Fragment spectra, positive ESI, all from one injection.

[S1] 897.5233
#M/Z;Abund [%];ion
81.070;7;C6H9+
95.085;20;C7H11+
113.000;36;CH6O4P+
141.080;4;
169.026;100;C4H10O5P+
191.900;4;
263.235;9;C18H31O+
337.274;78;C21H37O3+
524.695;5;
617.664;5;
Interpretation: Likely formula C22H41O7P ([2M+H]+, ion C44H83O14P2+). This ion alone may not settle the call. Eluted at 321 s.

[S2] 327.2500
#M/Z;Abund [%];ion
79.055;4;C6H7+
81.070;18;C6H9+
91.054;3;
93.070;7;C7H9+
95.016;6;
95.086;21;C7H11+
107.085;7;C8H11+
109.101;19;C8H13+
119.086;4;
121.101;10;C9H13+
123.117;9;C9H15+
133.101;7;C10H13+
135.116;3;
151.112;7;C10H15O+
277.216;23;C18H29O2+
295.226;20;C18H31O3+
309.242;100;C19H33O3+
310.310;15;
Interpretation: Likely formula C19H34O4 ([M+H]+, ion C19H35O4+). Eluted at 323 s.

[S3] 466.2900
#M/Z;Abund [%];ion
79.054;4;
81.070;15;C6H9+
83.086;7;C6H11+
93.070;4;C7H9+
95.085;15;C7H11+
109.102;8;C8H13+
113.000;27;CH6O4P+
121.101;5;C9H13+
123.117;4;C9H15+
133.101;4;C10H13+
135.117;3;
147.117;4;C11H15+
169.026;60;C4H10O5P+
175.148;3;
245.226;4;C18H29+
263.236;7;C18H31O+
317.245;20;
337.273;100;C21H37O3+
Interpretation: Tentatively CCCCCC=CCC=CCCCCCCCC(=O)OCC(O)COP(=O)(O)OC or a related isomer (C22H41O7P, [M+NH4]+). Class: Glycerophospholipids. Eluted at 324 s.
Ranked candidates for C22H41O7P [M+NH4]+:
CCCCCC=CCC=CCCCCCCCC(=O)OCC(O)COP(=O)(O)OC: 52%
CCCCCC=CCC=CCCCCCCCC(=O)OC(CO)COP(=O)(O)OC (in silico): 4%
none of these: 44%

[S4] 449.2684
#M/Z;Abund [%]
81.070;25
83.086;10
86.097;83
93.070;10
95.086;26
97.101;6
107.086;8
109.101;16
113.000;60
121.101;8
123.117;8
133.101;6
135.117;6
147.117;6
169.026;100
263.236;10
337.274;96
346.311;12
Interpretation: Small ions: 147.117 C11H15+, 135.117 C10H15+, 133.101 C10H13+, 123.117 C9H15+, 121.101 C9H13+, 109.101 C8H13+, 107.086 C8H11+, 97.101 C7H13+, 95.086 C7H11+, 93.070 C7H9+, 86.097 C5H12N+, 83.086 C6H11+, 81.070 C6H9+. Eluted at 324 s.

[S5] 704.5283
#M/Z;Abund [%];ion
81.070;23;C6H9+
83.086;7;C6H11+
85.101;5;C6H13+
93.070;5;C7H9+
95.086;23;C7H11+
97.101;4;
109.101;11;C8H13+
121.101;4;
123.117;6;C9H15+
169.026;6;C4H10O5P+
184.074;4;
239.237;4;
575.504;100;C37H67O4+
Interpretation: Tentatively CCCCCC=CCC=CCCCCCCCC(=O)OC(COC(=O)CCCCCCCCCCCCCCC)COP(=O)(O)OC or a related isomer (C38H71O8P, [M+NH4]+). Class: Glycerophospholipids. Eluted at 324 s.
Ranked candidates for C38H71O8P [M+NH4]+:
CCCCCC=CCC=CCCCCCCCC(=O)OC(COC(=O)CCCCCCCCCCCCCCC)COP(=O)(O)OC: 55%
CCCCCC=CCC=CCCCCCCCC(=O)OCC(COP(=O)(O)OC)OC(=O)CCCCCCCCCCCCCCC (in silico): 4%
CCCCCC=CCCCCCCCC(=O)OCC(COP(=O)(O)OC)OC(=O)CCCCCCCC=CCCCCCCCCC: 3%
none of these: 38%

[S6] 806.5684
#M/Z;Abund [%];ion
81.070;15;C6H9+
86.097;41;C5H12N+
95.086;9;C7H11+
109.101;3;
146.982;100;C2H5NaO4P+
184.074;4;
465.238;5;C23H39NaO6P+
601.520;12;
623.503;62;
747.495;33;C41H73NaO8P+
806.570;31;C44H82NNaO8P+ precursor
Interpretation: Likely formula C44H82NO8P ([M+Na]+, ion C44H82NNaO8P+). Eluted at 326 s.

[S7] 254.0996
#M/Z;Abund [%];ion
87.044;60;C4H7O2+
101.060;5;C5H9O2+
172.097;100;C8H14NO3+
186.113;9;C9H16NO3+
194.079;7;C8H13NNaO3+
254.100;14;C10H17NNaO5+ precursor
Interpretation: [M+Na]+ of C10H17NO5; best candidate, uncertain: 2-[acetyl(2-acetyloxyethyl)amino]ethyl acetate, CC(=O)OCCN(CCOC(C)=O)C(C)=O. Class: Carboxylic acids and derivatives. Eluted at 328 s.
Ranked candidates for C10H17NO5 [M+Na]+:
2-[acetyl(2-acetyloxyethyl)amino]ethyl acetate, CC(=O)OCCN(CCOC(C)=O)C(C)=O: 65%
none of these: 35%

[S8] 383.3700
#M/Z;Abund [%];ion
81.070;35;C6H9+
83.086;19;C6H11+
93.070;24;C7H9+
95.086;35;C7H11+
105.070;21;C8H9+
109.101;40;C8H13+
119.086;23;C9H11+
121.102;21;C9H13+
135.117;41;C10H15+
147.117;65;C11H15+
149.132;26;C11H17+
161.132;63;C12H17+
165.127;19;
166.122;19;
175.148;22;C13H19+
194.117;27;
291.232;81;
383.367;100;C28H47+ precursor
Interpretation: The ion is C28H47+. Class: Steroids and steroid derivatives. Eluted at 329 s.
Ranked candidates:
Campesterol, CC(C)C(C)CCC(C)C1CCC2C3CC=C4CC(O)CCC4(C)C3CCC12C as [M+H-H2O]+: 30%
6alpha-hydroxycampestanol, CC(C)C(C)CCC(C)C1CCC2C3CC(O)C4CC(O)CCC4(C)C3CCC12C as [M+H-2H2O]+: 4%
none of these: 66%

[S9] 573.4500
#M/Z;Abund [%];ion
79.054;58;C6H7+
81.070;100;C6H9+
91.054;44;C7H7+
93.070;77;C7H9+
95.085;75;C7H11+
105.070;39;C8H9+
107.085;60;C8H11+
109.101;43;C8H13+
119.086;46;C9H11+
121.101;64;C9H13+
131.086;39;C10H11+
133.101;44;C10H13+
135.117;55;C10H15+
149.132;43;C11H17+
161.132;39;C12H17+
261.221;52;C18H29O+
277.216;84;C18H29O2+
555.441;47;C36H59O4+
Interpretation: The ion is C36H61O5+. A better scan would help confirm this. Eluted at 333 s.

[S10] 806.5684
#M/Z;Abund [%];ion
81.070;9;C6H9+
86.096;43;C5H12N+
95.085;9;C7H11+
146.982;100;C2H5NaO4P+
184.073;4;
601.522;12;
623.501;59;
747.495;34;C41H73NaO8P+
806.566;34;C44H82NNaO8P+ precursor
Interpretation: Likely formula C44H82NO8P ([M+Na]+, ion C44H82NNaO8P+). Class: Glycerophospholipids. Eluted at 333 s.

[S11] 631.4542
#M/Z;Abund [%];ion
195.099;6;C9H16NaO3+
235.130;11;C12H20NaO3+
301.213;12;C18H30NaO2+
317.208;2;
319.224;29;C18H32NaO3+
335.219;70;C18H32NaO4+
353.230;7;
613.444;29;C36H62NaO6+
631.454;100;C36H64NaO7+ precursor
Interpretation: Likely formula C36H64O7 ([M+Na]+, ion C36H64NaO7+). Class: Fatty Acyls. Eluted at 337 s.

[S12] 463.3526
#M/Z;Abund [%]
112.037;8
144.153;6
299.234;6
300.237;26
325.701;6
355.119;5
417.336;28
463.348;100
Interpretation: The ion is C25H48N2NaO4+. A better scan would help confirm this. Eluted at 341 s.

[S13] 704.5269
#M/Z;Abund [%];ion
81.070;16;C6H9+
83.085;6;C6H11+
85.101;5;C6H13+
95.086;19;C7H11+
109.101;11;C8H13+
123.117;5;C9H15+
169.026;7;C4H10O5P+
263.237;4;C18H31O+
575.504;100;C37H67O4+
Interpretation: Tentatively CCCCCC=CCC=CCCCCCCCC(=O)OC(COC(=O)CCCCCCCCCCCCCCC)COP(=O)(O)OC or a related isomer (C38H71O8P, [M+NH4]+). Class: Glycerophospholipids. Eluted at 341 s.
Ranked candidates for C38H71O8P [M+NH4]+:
CCCCCC=CCC=CCCCCCCCC(=O)OC(COC(=O)CCCCCCCCCCCCCCC)COP(=O)(O)OC: 55%
CCCCCC=CCC=CCCCCCCCC(=O)OCC(COP(=O)(O)OC)OC(=O)CCCCCCCCCCCCCCC (in silico): 4%
CCCCCC=CCCCCCCCC(=O)OCC(COP(=O)(O)OC)OC(=O)CCCCCCCC=CCCCCCCCCC: 3%
none of these: 38%

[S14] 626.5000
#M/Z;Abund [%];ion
81.070;63;C6H9+
93.070;23;C7H9+
95.085;56;C7H11+
99.080;27;C6H11O+
107.086;10;C8H11+
109.101;36;C8H13+
119.086;10;C9H11+
135.117;18;C10H15+
147.117;18;C11H15+
149.132;19;C11H17+
163.148;11;C12H19+
195.138;25;C12H19O2+
261.221;22;C18H29O+
277.216;52;C18H29O2+
279.231;100;C18H31O2+
283.263;40;C18H35O2+
295.227;24;C18H31O3+
521.395;22;
Interpretation: Ion formula probably C36H68NO7+. This ion alone may not settle the call. Eluted at 344 s.

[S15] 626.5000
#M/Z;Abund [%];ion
81.070;50;C6H9+
93.070;18;C7H9+
95.086;38;C7H11+
99.080;19;C6H11O+
107.086;17;C8H11+
109.101;27;C8H13+
121.101;18;C9H13+
133.101;14;C10H13+
135.117;15;C10H15+
137.133;14;C10H17+
147.117;26;C11H15+
149.133;16;C11H17+
173.117;16;C9H17O3+
195.139;19;C12H19O2+
277.216;26;C18H29O2+
279.231;100;C18H31O2+
283.263;89;C18H35O2+
297.244;16;C18H33O3+
Interpretation: Likely formula C36H64O7 ([M+NH4]+, ion C36H68NO7+). This ion alone may not settle the call. Eluted at 345 s.

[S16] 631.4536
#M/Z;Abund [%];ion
195.099;3;C9H16NaO3+
235.129;1;
319.224;20;C18H32NaO3+
333.205;1;
335.219;17;C18H32NaO4+
351.215;2;
353.232;2;
491.334;2;
531.363;1;
613.443;4;C36H62NaO6+
631.454;100;C36H64NaO7+ precursor
Interpretation: Likely formula C36H64O7 ([M+Na]+, ion C36H64NaO7+). Eluted at 346 s.

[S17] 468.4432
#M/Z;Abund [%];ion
81.070;6;C6H9+
84.081;3;C5H10N+
85.065;3;
102.091;18;C5H12NO+
123.117;2;
311.294;50;C20H39O2+
328.321;10;C20H42NO2+
368.353;72;C23H46NO2+
468.441;100;C29H58NO3+ precursor
Interpretation: Likely CCCCCCCCCCCCCCCCCC(=O)OCCN1C(C)(C)CC(O)CC1(C)C or a close isomer (C29H57NO3, [M+H]+). Eluted at 351 s.
Ranked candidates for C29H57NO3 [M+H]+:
CCCCCCCCCCCCCCCCCC(=O)OCCN1C(C)(C)CC(O)CC1(C)C: 71%
none of these: 29%

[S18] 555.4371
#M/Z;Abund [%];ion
163.112;7;C11H15O+
181.122;34;C11H17O2+
190.123;10;C12H16NO+
208.133;23;C12H18NO2+
218.118;4;
236.128;100;C13H18NO3+
254.139;70;C13H20NO4+
366.263;4;
Interpretation: Ion formula probably C31H59N2O6+. Eluted at 352 s.

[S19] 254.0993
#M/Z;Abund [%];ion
86.060;4;
87.044;53;C4H7O2+
172.097;100;C8H14NO3+
194.079;5;C8H13NNaO3+
254.100;12;C10H17NNaO5+ precursor
Interpretation: [M+Na]+ of C10H17NO5; best candidate, uncertain: 2-[acetyl(2-acetyloxyethyl)amino]ethyl acetate, CC(=O)OCCN(CCOC(C)=O)C(C)=O. Eluted at 352 s.
Ranked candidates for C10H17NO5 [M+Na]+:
2-[acetyl(2-acetyloxyethyl)amino]ethyl acetate, CC(=O)OCCN(CCOC(C)=O)C(C)=O: 65%
none of these: 35%

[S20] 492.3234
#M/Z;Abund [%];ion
251.047;49;C12H12O4P+
307.109;64;C16H20O4P+
363.172;100;C20H28O4P+
419.235;48;C24H36O4P+
475.296;18;C28H44O4P+
Interpretation: [M+NH4]+ of C28H43O4P; best candidate, uncertain: bis(2,4-ditert-butylphenyl) hydrogen phosphate, CC(C)(C)c1ccc(OP(=O)(O)Oc2ccc(C(C)(C)C)cc2C(C)(C)C)c(C(C)(C)C)c1. Class: Organic phosphoric acids and derivatives. Eluted at 354 s.
Ranked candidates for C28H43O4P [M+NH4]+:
bis(2,4-ditert-butylphenyl) hydrogen phosphate, CC(C)(C)c1ccc(OP(=O)(O)Oc2ccc(C(C)(C)C)cc2C(C)(C)C)c(C(C)(C)C)c1: 64%
bis(2,6-ditert-butylphenyl) hydrogen phosphate, CC(C)(C)c1cccc(C(C)(C)C)c1OP(=O)(O)Oc1c(C(C)(C)C)cccc1C(C)(C)C: 4%
bis(3,5-ditert-butylphenyl) hydrogen phosphate, CC(C)(C)c1cc(OP(=O)(O)Oc2cc(C(C)(C)C)cc(C(C)(C)C)c2)cc(C(C)(C)C)c1: 3%
none of these: 29%

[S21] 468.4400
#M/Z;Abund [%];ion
85.065;4;C5H9O+
95.085;3;C7H11+
100.044;2;
102.091;16;C5H12NO+
109.101;2;
132.121;2;
296.225;3;
311.294;42;C20H39O2+
328.321;9;C20H42NO2+
368.353;63;C23H46NO2+
403.483;3;
442.991;2;
468.441;100;C29H58NO3+ precursor
Interpretation: Tentatively CCCCCCCCCCCCCCCCCC(=O)OCCN1C(C)(C)CC(O)CC1(C)C or a related isomer (C29H57NO3, [M+H]+). Class: Fatty Acyls. Eluted at 355 s.
Ranked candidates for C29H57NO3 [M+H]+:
CCCCCCCCCCCCCCCCCC(=O)OCCN1C(C)(C)CC(O)CC1(C)C: 70%
none of these: 30%

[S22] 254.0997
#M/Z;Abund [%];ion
87.044;55;C4H7O2+
172.097;100;C8H14NO3+
194.079;7;C8H13NNaO3+
254.099;13;C10H17NNaO5+ precursor
Interpretation: [M+Na]+ of C10H17NO5; best candidate, uncertain: 2-[acetyl(2-acetyloxyethyl)amino]ethyl acetate, CC(=O)OCCN(CCOC(C)=O)C(C)=O. Class: Carboxylic acids and derivatives. Eluted at 360 s.
Ranked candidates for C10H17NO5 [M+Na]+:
2-[acetyl(2-acetyloxyethyl)amino]ethyl acetate, CC(=O)OCCN(CCOC(C)=O)C(C)=O: 65%
none of these: 35%

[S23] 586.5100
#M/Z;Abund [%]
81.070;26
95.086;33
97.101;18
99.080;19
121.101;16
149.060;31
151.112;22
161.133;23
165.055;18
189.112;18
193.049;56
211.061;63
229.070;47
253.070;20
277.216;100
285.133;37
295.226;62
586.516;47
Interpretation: Small ions: 161.133 C12H17+, 121.101 C9H13+, 97.101 C7H13+, 95.086 C7H11+, 81.070 C6H9+. Eluted at 361 s.

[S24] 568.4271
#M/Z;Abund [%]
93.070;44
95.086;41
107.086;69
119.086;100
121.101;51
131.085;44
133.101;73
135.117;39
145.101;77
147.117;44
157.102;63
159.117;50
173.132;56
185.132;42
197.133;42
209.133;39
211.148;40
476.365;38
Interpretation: Ranked ion formulas (unconfirmed): C36H59NO2P+, score 0.09. Small ions: 173.132 C13H17+, 159.117 C12H15+, 157.102 C12H13+, 147.117 C11H15+, 145.101 C11H13+, 135.117 C10H15+, 133.101 C10H13+, 131.085 C10H11+, 121.101 C9H13+, 119.086 C9H11+, 107.086 C8H11+, 95.086 C7H11+, 93.070 C7H9+. Eluted at 364 s.

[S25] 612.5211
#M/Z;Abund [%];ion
81.070;36;C6H9+
83.086;14;C6H11+
93.070;23;C7H9+
95.086;32;C7H11+
107.086;13;C8H11+
109.101;32;C8H13+
119.086;14;C9H11+
121.101;21;C9H13+
133.101;15;C10H13+
135.117;17;C10H15+
149.133;31;C11H17+
159.117;14;C12H15+
173.117;15;C9H17O3+
195.138;43;C12H19O2+
213.148;18;C12H21O3+
265.253;22;C18H33O+
277.216;100;C18H29O2+
295.226;55;C18H31O3+
Interpretation: Ion formula probably C36H70NO6+. Eluted at 365 s.

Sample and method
Sample origin: Zea mays, Bacillus subtilis
Acquired on: Q-Exactive
Preparation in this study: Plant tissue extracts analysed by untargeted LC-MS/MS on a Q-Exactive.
Material: seed
Time: time point T2
Project: Corn Time Laps II
Tags: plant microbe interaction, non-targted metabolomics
